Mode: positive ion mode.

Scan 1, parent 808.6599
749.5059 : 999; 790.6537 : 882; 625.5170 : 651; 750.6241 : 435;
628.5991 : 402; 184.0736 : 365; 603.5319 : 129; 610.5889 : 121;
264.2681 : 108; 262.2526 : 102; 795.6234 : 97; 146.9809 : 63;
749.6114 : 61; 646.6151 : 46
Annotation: Losses from the precursor: H2O to 790.6537, C6H12O6 to 628.5991. No confident formula. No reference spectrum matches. Elutes at 458 s.

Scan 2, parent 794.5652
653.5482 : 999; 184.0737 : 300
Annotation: Best ion formula, uncertain: C45H81NO8P+. Elutes at 427 s.

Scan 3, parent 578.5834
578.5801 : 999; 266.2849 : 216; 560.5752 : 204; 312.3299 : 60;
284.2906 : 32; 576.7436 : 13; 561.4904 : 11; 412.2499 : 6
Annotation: Losses from the precursor: H2O to 560.5752. Formula candidates: C38H76NO2+ (56% of fragment height). Under C38H76NO2+: fragments: 560.5752 C38H74NO+, 266.2849 C18H36N+. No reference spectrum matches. Elutes at 493 s.

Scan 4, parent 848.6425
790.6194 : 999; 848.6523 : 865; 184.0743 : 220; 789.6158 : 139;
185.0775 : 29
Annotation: Best ion formula, uncertain: C50H89NO7P+. The selected precursor is its M+2 isotope peak. Elutes at 443 s.

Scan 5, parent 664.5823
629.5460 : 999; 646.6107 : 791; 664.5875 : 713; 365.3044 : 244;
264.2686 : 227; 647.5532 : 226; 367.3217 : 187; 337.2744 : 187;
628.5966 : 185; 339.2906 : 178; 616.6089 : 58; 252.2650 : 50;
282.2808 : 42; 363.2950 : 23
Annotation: Best ion formula, uncertain: C41H78NO5+. A better scan would help confirm this. Elutes at 496 s.

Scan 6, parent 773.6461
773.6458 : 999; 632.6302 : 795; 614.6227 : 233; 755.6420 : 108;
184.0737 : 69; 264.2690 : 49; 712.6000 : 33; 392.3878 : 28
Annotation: Losses from the precursor: H2O to 755.6420, C2H8NO4P to 632.6302. No confident formula. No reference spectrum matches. Elutes at 502 s.

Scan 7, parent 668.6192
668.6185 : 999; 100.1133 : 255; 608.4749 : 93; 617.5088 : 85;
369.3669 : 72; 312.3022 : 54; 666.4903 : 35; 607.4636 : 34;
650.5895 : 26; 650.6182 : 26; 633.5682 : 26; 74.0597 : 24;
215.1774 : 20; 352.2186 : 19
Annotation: Best ion formula, uncertain: C41H82NO5+. A better scan would help confirm this. Elutes at 483 s.

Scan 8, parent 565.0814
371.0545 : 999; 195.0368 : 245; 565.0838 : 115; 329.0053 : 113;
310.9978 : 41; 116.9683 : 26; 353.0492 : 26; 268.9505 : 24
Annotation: Formula candidates: C27H22N2O8PS+ (96% of fragment height). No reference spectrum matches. Elutes at 495 s.

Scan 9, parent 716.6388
681.6025 : 999 (C42H81O6+ (H2O + NH3 lost)); 716.6398 : 258 (precursor); 341.3047 : 257 (C21H41O3+); 415.3424 : 83 (C24H47O5+);
699.6129 : 67 (C42H83O7+ (NH3 lost)); 607.5671 : 62 (C39H75O4+ (C3H11NO3 lost)); 267.2677 : 29; 397.3335 : 24
Annotation: Tentatively CCCCCCCCCCCCCCCCCC(=O)OCC(O)COCC(CO)OC(=O)CCCCCCCCCCCCCCCCC or a related isomer (C42H82O7, [M+NH4]+). Elutes at 505 s.
Candidates for C42H82O7 [M+NH4]+, with the chance of each: CCCCCCCCCCCCCCCCCC(=O)OCC(O)COCC(O)COC(=O)CCCCCCCCCCCCCCCCC (12%) | CCCCCCCCCCCCCCCCCC(=O)OCC(COCC(O)CO)OC(=O)CCCCCCCCCCCCCCCCC (7%) | CCCCCCCCCCCCCCCCCC(=O)OC(CO)COCC(CO)OC(=O)CCCCCCCCCCCCCCCCC (6%) | CCCCCCCCCCCCCCCCCC(=O)OCC(O)COCC(CO)OC(=O)CCCCCCCCCCCCCCCCC (4%) | CCCCCCCCCCCCCCCCCC(=O)OCC(COC(=O)CCCCCCCCCCCCCCCCC)OCC(O)CO (in silico) (3%) | not listed (68%)

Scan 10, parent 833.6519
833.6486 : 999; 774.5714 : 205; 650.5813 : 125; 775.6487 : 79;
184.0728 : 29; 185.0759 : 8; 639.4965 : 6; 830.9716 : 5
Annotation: Ion formula C47H91N2NaO6P+; adduct and structure open. Elutes at 448 s.

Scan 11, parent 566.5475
548.5388 : 999 (C36H70NO2+ (H2O lost)); 236.2373 : 362 (C16H30N+); 264.2698 : 233 (C18H34N+); 566.5472 : 226 (precursor);
530.5317 : 83 (C36H68NO+ (2 H2O lost)); 254.2499 : 51 (C16H32NO+); 372.0502 : 51; 282.2784 : 43 (C18H36NO+);
371.0579 : 39; 195.0340 : 35; 372.0635 : 32; 252.2675 : 31;
518.5306 : 27
Annotation: A weak lead: Cer 36:1;O2, C36H71NO3, [M+H]+. Elutes at 455 s.

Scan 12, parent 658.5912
605.5480 : 999 (C39H73O4+ (2 H2O + NH3 lost)); 623.5601 : 162 (C39H75O5+ (H2O + NH3 lost)); 641.5677 : 143; 341.3027 : 85;
339.2905 : 69 (C21H39O3+); 658.5919 : 37 (precursor)
Annotation: Best ion formula, uncertain: C39H80NO6+. Elutes at 424 s.

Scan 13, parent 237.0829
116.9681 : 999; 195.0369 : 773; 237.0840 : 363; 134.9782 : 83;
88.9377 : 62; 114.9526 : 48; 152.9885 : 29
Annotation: Probably not a sample metabolite as such: calcium adduct ion, CaC8H21O3S+. Elutes at 452 s.

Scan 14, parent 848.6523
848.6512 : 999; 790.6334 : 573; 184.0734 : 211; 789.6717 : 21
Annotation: Best ion formula, uncertain: C50H91NO7P+. A better scan would help confirm this. Elutes at 468 s.

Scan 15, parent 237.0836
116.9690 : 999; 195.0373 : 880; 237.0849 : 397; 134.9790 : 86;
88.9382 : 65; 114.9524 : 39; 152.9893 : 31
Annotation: Probably not a sample metabolite as such: calcium adduct ion, CaC8H21O3S+. Elutes at 480 s.

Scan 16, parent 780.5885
780.5886 : 999 (precursor); 389.3039 : 456 (C25H41O3+); 392.2923 : 193 (C20H43NO4P+); 639.5684 : 159;
512.3117 : 30 (C27H47NO6P+); 307.2997 : 18; 762.5683 : 13; 294.3130 : 11
Annotation: A weak lead: PE O-40:5, C45H82NO7P, [M+H]+. Elutes at 465 s.

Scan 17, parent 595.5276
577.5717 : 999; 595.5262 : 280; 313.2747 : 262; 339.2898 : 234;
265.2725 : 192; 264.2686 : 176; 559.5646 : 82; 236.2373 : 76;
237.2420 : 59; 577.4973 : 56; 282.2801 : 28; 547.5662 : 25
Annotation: Best ion formula, uncertain: C37H71O5+. Much of the strong signal is not assigned to this ion. Elutes at 483 s.

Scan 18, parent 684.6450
88.0770 : 999 (C4H10NO+); 666.6423 : 422 (C42H84NO4+ (H2O lost)); 648.6282 : 314 (C42H82NO3+ (2 H2O lost)); 411.3311 : 34;
280.2602 : 27; 281.2546 : 25; 368.3938 : 24; 70.0676 : 23;
425.3305 : 21
Annotation: A weak lead: Cer 42:0;O4, C42H85NO5, [M+H]+. A better scan would help confirm this. Elutes at 508 s.

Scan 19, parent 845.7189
787.6639 : 999 (C46H91O9+ (C2H6N2 lost)); 184.0734 : 209 (C9H12O4+•); 845.7181 : 134 (precursor)
Annotation: Best ion formula, uncertain: C48H97N2O9+. This ion alone may not settle the call. Elutes at 466 s.

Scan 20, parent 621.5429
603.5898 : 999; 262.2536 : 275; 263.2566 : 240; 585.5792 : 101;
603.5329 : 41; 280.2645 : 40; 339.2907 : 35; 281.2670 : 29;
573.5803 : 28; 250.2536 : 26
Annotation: Best ion formula, uncertain: C39H73O5+. Much of the strong signal is not assigned to this ion. Elutes at 490 s.

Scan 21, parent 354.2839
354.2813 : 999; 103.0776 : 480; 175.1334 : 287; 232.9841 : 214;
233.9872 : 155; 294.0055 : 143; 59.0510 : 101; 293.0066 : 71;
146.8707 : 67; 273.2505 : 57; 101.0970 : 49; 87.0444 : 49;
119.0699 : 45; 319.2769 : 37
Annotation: Low-mass fragments fit 119.0699 C5H11O3+, 101.0970 C6H13O+, 87.0444 C4H7O2+. No confident formula. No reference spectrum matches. Elutes at 477 s.

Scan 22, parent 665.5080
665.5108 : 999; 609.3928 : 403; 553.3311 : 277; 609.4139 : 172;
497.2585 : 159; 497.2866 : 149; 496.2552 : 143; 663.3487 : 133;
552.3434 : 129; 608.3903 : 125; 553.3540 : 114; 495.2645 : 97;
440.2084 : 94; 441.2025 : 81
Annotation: Ion formula C41H70NaO5+; adduct and structure open. This ion alone may not settle the call. Elutes at 463 s.

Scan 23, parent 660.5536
625.5132 : 999; 660.5554 : 986 (precursor); 643.5289 : 687 (C41H71O5+ (NH3 lost)); 337.2743 : 357 (C21H37O3+);
363.2908 : 219 (C23H39O3+); 339.2900 : 214 (C21H39O3+); 483.3863 : 185; 361.2723 : 92 (C23H37O3+);
285.1715 : 58 (C15H25O5+); 409.3531 : 56; 341.3035 : 47 (C21H41O3+); 271.2446 : 46 (C20H31+);
289.2518 : 41 (C20H33O+); 287.2371 : 41 (C20H31O+)
Annotation: Ion formula C41H74NO5+; adduct and structure open. Elutes at 455 s.

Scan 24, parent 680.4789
663.4504 : 999 (C42H64O4P+ (NH3 lost)); 607.3889 : 348 (C38H56O4P+ (C4H11N lost)); 551.3261 : 254 (C34H48O4P+ (C8H19N lost)); 495.2636 : 247 (C30H40O4P+ (C12H27N lost));
680.4831 : 101 (precursor); 439.1978 : 45
Annotation: Likely Tris(2,4-di-tert-butylphenyl)phosphate, CC(C)(C)c1ccc(OP(=O)(Oc2ccc(C(C)(C)C)cc2C(C)(C)C)Oc2ccc(C(C)(C)C)cc2C(C)(C)C)c(C(C)(C)C)c1 (C42H63O4P, [M+NH4]+). Elutes at 465 s.
Candidates for C42H63O4P [M+NH4]+, with the chance of each: Tris(2,4-di-tert-butylphenyl)phosphate, CC(C)(C)c1ccc(OP(=O)(Oc2ccc(C(C)(C)C)cc2C(C)(C)C)Oc2ccc(C(C)(C)C)cc2C(C)(C)C)c(C(C)(C)C)c1 (73%) | tris(3,5-ditert-butylphenyl) phosphate, CC(C)(C)c1cc(OP(=O)(Oc2cc(C(C)(C)C)cc(C(C)(C)C)c2)Oc2cc(C(C)(C)C)cc(C(C)(C)C)c2)cc(C(C)(C)C)c1 (4%) | not listed (23%)

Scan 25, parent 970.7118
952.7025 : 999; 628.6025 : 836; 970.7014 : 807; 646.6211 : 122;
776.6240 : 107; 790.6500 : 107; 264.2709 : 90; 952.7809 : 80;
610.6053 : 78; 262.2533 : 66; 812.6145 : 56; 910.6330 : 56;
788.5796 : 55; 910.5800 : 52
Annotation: Ion formula C54H100NO13+; adduct and structure open. Elutes at 441 s.

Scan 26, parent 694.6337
579.5328 : 999 (C37H71O4+ (C6H13NO lost)); 694.6322 : 701 (precursor); 100.1134 : 266 (C6H14N+); 634.4793 : 89;
321.2110 : 34; 322.2140 : 25; 577.5694 : 24; 407.2538 : 20
Annotation: Best ion formula, uncertain: C43H84NO5+. Elutes at 484 s.

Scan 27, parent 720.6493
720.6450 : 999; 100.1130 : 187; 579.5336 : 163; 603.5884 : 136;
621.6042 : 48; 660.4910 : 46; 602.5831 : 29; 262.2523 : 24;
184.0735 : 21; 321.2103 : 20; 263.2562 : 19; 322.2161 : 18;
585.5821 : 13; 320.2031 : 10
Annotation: Formula candidates: C45H86NO5+ (81% of fragment height). Under C45H86NO5+: peaks explained: 603.5884 C44H75+, 585.5821 C37H77O4+, 579.5336 C37H71O4+, 262.2523 C18H32N+. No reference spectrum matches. Elutes at 492 s.

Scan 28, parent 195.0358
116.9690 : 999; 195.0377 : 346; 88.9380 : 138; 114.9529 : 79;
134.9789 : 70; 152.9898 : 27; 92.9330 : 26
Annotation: Reads as inorganic or metal-containing ion. Elutes at 477 s.

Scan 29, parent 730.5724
730.5731 : 999 (precursor); 339.2890 : 633 (C21H39O3+); 392.2921 : 248 (C20H43NO4P+); 589.5521 : 169;
462.2996 : 38 (C23H45NO6P+); 728.2244 : 34; 307.3024 : 26 (C21H39O+); 294.3193 : 17;
247.2399 : 17; 712.5666 : 15
Annotation: A weak lead: PE O-36:2, C41H80NO7P, [M+H]+. Elutes at 468 s.

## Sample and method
Organism or sample type: Homo sapiens
Run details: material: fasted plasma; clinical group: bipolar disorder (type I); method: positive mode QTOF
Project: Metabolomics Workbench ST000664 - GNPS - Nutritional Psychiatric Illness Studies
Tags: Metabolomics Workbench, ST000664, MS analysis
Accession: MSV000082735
